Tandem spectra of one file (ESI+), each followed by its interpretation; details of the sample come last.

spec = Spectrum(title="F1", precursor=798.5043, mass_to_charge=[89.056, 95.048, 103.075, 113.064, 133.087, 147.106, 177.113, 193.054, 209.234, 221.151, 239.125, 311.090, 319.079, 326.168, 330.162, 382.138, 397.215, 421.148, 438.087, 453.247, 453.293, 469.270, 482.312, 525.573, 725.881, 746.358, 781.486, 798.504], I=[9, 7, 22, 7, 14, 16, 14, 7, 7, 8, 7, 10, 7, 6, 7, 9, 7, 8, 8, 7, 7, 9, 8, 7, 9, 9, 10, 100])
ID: Best ion formula, uncertain: C35H76NO18+. A better scan would help confirm this. Retention 207 s.

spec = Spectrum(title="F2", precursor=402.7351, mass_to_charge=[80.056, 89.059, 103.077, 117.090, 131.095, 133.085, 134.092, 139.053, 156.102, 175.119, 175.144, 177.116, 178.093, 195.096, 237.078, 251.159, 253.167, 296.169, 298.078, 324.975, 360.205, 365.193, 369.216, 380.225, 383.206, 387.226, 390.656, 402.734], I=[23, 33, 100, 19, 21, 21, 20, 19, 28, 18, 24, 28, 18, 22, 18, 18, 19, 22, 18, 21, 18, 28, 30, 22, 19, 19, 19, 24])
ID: Small ions: 89.059 C4H9O2+. Possible markers: 89.059 (polyethylene glycol unit). Retention 207 s.

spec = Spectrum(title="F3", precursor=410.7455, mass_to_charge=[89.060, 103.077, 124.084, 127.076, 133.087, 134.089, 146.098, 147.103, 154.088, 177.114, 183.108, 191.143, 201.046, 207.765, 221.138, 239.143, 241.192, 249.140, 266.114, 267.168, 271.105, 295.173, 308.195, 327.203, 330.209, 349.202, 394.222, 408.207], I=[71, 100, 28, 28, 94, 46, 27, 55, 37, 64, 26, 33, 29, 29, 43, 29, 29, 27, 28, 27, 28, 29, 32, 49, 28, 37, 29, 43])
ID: Small ions: 154.088 C8H12NO2+, 89.060 C4H9O2+. Possible markers: 89.060 (polyethylene glycol unit). Retention 209 s.

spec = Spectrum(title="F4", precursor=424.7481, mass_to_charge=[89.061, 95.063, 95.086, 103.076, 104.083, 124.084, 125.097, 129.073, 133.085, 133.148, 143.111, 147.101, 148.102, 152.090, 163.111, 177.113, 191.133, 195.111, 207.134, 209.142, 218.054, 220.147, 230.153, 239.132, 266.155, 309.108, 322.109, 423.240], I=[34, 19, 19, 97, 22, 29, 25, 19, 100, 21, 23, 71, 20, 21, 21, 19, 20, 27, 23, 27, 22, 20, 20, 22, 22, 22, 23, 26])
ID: Small ions: 104.083 C3H10N3O+, 95.086 C7H11+, 89.061 C4H9O2+. Possible markers: 89.061 (polyethylene glycol unit). Retention 210 s.

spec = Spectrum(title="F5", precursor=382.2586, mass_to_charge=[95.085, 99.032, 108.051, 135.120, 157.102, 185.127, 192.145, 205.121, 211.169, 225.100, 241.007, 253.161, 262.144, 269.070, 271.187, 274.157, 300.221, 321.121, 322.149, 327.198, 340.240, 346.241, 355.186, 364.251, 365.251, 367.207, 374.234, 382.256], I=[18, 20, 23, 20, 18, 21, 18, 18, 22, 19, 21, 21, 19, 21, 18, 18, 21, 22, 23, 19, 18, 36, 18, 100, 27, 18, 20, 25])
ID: Losses from the precursor: H2O to 364.251, 2 H2O to 346.241. Best ion formula, uncertain: C21H36NO5+. Much of the strong signal is not assigned to this ion. Retention 216 s.

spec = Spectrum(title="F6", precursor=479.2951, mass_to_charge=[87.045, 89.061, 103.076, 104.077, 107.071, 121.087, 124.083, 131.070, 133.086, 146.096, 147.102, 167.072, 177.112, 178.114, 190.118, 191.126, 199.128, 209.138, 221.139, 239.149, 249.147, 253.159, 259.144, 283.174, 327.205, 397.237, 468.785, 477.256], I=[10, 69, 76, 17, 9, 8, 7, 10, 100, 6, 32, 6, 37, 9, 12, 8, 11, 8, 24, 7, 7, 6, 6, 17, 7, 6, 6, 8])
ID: Small ions: 89.061 C4H9O2+, 87.045 C4H7O2+. Possible markers: 89.061 (polyethylene glycol unit). Retention 217 s.

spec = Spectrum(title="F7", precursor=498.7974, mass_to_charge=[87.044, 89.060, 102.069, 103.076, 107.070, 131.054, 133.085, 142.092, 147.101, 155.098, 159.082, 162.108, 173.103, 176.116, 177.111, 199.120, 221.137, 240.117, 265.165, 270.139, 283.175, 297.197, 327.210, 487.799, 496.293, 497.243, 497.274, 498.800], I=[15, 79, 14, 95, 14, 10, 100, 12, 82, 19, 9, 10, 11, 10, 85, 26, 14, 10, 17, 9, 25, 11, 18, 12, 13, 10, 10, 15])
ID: Small ions: 89.060 C4H9O2+, 87.044 C4H7O2+. Possible markers: 89.060 (polyethylene glycol unit). Retention 218 s.

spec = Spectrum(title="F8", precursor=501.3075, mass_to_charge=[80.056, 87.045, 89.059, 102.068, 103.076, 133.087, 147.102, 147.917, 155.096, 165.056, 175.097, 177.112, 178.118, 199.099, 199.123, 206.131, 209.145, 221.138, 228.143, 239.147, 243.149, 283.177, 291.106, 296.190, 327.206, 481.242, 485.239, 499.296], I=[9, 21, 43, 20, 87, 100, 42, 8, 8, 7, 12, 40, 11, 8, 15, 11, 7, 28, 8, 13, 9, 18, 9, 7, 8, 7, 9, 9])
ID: Small ions: 89.059 C4H9O2+, 87.045 C4H7O2+. Possible markers: 89.059 (polyethylene glycol unit). Retention 220 s.

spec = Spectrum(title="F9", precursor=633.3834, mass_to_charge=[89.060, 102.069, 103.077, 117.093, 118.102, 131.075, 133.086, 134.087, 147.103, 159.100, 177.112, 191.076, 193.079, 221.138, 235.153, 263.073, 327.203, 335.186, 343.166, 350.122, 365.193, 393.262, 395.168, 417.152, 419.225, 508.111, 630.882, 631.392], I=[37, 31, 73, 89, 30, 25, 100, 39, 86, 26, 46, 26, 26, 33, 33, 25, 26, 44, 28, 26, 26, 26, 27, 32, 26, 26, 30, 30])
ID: Small ions: 89.060 C4H9O2+. Possible markers: 89.060 (polyethylene glycol unit). Retention 231 s.

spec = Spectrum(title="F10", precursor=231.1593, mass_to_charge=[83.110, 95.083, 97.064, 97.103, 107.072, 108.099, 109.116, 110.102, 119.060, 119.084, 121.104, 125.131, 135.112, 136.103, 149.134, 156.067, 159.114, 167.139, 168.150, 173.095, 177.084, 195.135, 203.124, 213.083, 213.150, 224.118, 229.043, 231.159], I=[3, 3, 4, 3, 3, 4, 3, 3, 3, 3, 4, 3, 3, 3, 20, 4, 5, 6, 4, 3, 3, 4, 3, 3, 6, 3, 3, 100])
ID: Losses from the precursor: H2O to 213.150. Fragments: 213.150 C12H21O3+, 149.134 C11H17+, 97.103 C7H13+, 97.064 C6H9O+. Composition C12H23O4+; not identified further. Retention 255 s.

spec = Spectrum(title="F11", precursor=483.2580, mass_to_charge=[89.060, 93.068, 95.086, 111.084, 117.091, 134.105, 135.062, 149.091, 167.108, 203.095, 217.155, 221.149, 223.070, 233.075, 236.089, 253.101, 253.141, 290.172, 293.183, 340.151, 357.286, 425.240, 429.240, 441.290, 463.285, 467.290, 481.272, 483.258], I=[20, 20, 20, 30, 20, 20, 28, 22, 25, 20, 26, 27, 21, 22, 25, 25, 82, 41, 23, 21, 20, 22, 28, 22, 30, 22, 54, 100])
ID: Small ions: 95.086 C7H11+, 89.060 C4H9O2+. Possible markers: 89.060 (polyethylene glycol unit). Retention 255 s.

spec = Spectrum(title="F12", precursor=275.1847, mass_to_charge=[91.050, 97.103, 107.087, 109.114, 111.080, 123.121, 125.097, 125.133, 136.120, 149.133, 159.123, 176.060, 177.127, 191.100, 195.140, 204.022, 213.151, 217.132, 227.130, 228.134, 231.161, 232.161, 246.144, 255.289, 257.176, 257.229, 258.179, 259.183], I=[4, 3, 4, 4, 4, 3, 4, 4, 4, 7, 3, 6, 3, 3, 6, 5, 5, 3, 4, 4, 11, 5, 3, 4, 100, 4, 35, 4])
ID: Losses from the precursor: H2O to 257.176. Small ions: 149.133 C11H17+. Retention 259 s.

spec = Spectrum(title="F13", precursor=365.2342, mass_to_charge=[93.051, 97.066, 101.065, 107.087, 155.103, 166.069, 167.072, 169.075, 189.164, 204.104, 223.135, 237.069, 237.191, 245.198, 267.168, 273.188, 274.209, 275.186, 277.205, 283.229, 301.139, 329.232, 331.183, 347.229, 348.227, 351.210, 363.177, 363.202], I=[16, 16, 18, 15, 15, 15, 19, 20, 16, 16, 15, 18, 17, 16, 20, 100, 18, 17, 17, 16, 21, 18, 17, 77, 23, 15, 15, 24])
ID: Best ion formula, uncertain: C21H33O5+. A better scan would help confirm this. Retention 269 s.

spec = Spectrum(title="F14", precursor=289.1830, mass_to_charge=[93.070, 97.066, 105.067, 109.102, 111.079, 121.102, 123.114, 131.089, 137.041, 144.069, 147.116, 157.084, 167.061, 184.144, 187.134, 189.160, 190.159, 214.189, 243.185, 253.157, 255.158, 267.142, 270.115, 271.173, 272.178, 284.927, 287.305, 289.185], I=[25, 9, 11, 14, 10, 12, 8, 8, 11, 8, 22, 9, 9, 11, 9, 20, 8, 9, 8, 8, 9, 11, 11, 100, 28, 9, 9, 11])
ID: Losses from the precursor: H2O to 271.173. Best ion formula, uncertain: C18H25O3+. A better scan would help confirm this. Retention 270 s.

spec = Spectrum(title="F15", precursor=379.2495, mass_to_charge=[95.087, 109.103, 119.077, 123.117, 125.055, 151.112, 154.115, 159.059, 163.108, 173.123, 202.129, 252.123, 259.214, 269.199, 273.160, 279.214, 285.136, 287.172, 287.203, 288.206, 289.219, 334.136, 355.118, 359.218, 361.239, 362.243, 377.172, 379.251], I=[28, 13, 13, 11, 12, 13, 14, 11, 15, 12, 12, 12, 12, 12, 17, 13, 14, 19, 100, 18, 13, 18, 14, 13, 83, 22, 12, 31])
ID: Losses from the precursor: H2O to 361.239. Small ions: 95.087 C7H11+. Retention 281 s.

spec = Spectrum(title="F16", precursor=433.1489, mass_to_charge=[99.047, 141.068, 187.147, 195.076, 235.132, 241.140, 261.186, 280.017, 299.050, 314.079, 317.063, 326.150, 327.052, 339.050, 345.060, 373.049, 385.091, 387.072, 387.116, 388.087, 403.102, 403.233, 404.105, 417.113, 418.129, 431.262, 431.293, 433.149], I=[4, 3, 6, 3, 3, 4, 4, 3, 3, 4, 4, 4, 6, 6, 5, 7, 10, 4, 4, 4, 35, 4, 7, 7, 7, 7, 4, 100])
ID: C22H25O9+; most likely C22H24O9 as [M+H]+. No structure assigned. Class: Flavonoids. Retention 292 s.

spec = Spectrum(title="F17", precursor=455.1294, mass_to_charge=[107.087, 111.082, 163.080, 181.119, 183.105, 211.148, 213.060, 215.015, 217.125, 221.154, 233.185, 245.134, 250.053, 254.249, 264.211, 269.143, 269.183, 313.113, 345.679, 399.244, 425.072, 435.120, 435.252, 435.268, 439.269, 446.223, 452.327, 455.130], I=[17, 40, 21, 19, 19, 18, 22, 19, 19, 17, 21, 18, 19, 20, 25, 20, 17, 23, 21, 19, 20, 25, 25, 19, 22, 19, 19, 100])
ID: Composition C22H24NaO9+; not identified further. This ion alone may not settle the call. Much of the strong signal is not assigned to this ion. Retention 292 s.

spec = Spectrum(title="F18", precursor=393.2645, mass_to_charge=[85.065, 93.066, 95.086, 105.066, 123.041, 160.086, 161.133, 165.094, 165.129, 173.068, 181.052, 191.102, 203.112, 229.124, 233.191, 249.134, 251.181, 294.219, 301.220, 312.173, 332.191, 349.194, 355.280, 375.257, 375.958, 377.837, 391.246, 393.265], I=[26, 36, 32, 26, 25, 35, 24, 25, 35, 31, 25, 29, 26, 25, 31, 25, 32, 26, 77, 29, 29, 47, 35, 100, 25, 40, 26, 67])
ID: Losses from the precursor: H2O to 375.257. Small ions: 95.086 C7H11+. Retention 303 s.

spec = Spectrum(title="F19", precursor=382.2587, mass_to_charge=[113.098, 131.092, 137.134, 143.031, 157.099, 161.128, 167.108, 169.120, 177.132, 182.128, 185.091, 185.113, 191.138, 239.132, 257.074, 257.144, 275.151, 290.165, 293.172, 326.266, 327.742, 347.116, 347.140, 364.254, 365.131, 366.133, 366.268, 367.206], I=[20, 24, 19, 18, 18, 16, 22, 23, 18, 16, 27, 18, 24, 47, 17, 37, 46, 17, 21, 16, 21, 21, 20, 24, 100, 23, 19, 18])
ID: Small ions: 137.134 C10H17+, 113.098 C7H13O+. Retention 319 s.

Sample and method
Organism: Homo sapiens
Acquired on: maXis
Preparation in this study: Swabs extracted in 50:50 ethanol-water, dried and resuspended with internal standards; UPLC C18 reverse phase, Maxis Impact II QTOF, positive ESI, data-dependent MS/MS.
Sample: method: reverse phase C18, positive ESI, Maxis Impact II; material: skin swab, upper back; time: Week 9; clinical group: healthy
Data set: Lululemon clothes study
